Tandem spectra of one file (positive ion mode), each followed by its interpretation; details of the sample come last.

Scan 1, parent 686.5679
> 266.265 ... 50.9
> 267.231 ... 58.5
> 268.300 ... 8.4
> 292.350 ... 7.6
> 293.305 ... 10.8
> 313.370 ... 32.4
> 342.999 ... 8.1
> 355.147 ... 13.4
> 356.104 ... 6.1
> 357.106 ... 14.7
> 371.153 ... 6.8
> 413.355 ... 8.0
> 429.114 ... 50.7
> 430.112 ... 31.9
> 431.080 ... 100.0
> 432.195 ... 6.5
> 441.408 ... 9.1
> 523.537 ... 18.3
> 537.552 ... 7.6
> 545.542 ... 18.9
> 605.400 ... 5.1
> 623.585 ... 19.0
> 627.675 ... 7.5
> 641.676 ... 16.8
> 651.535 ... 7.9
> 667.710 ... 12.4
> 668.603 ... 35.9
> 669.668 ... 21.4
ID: Best ion formula, uncertain: C43H76NO5+. Retention time: 55.7 min.

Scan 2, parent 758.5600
> 184.025 ... 100.0
> 574.541 ... 8.2
> 575.499 ... 4.7
> 596.627 ... 5.5
> 617.572 ... 18.7
> 697.513 ... 6.1 "C38H75NaO7P+ (C2H7NO lost)"
> 698.534 ... 69.9
> 699.504 ... 43.8
ID: A weak lead: PC O-32:0;O, C40H82NO8P, [M+Na]+. Another ion of the same compound would help confirm this. Retention time: 57.5 min.

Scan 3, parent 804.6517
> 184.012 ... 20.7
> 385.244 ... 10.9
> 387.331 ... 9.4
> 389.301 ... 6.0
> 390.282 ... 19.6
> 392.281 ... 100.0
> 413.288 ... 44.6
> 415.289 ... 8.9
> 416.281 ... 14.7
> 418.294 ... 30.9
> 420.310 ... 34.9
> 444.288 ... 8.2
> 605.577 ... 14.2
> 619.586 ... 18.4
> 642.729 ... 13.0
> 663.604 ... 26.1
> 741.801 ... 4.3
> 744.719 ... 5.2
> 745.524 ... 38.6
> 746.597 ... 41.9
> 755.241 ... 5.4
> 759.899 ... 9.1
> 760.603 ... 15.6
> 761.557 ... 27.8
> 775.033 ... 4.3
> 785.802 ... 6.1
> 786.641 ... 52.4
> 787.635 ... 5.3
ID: Best ion formula, uncertain: C45H90NO10+. Retention time: 57.9 min.

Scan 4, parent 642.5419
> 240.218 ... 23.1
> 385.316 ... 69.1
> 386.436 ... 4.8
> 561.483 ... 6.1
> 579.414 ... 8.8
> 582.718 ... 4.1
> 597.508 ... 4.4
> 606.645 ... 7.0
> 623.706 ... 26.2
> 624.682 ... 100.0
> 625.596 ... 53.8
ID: Best ion formula, uncertain: C41H72NO4+. A better scan would help confirm this. Much of the strong signal is not assigned to this ion. Retention time: 57.9 min.

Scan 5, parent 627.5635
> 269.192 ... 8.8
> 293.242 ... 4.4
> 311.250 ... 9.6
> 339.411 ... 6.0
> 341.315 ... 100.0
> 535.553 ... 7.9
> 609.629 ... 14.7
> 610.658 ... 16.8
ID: Ranked ion formulas (unconfirmed): C37H75N2O5+ (score 0.13, explains 33%). Retention time: 58.5 min.

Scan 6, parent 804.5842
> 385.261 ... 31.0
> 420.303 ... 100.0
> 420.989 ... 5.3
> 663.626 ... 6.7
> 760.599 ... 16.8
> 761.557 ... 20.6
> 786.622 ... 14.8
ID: Composition C47H83NO7P+; not identified further. A better scan would help confirm this. Retention time: 58.9 min.

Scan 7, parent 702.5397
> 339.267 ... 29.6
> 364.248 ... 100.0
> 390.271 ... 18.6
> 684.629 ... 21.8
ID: Composition C39H77NO7P+; not identified further. A better scan would help confirm this. Retention time: 60.3 min.

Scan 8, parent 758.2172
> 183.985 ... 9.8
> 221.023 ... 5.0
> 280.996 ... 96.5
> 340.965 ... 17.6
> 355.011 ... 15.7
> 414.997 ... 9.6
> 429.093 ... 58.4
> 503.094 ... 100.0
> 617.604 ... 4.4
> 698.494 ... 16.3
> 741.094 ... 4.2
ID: Likely siloxane background ion. A better scan would help confirm this. Retention time: 61.5 min.

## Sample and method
Source: Mus musculus
Mass spectrometer: LTQ Orbitrap Velos
Time: 4 days
Material: lung
Method: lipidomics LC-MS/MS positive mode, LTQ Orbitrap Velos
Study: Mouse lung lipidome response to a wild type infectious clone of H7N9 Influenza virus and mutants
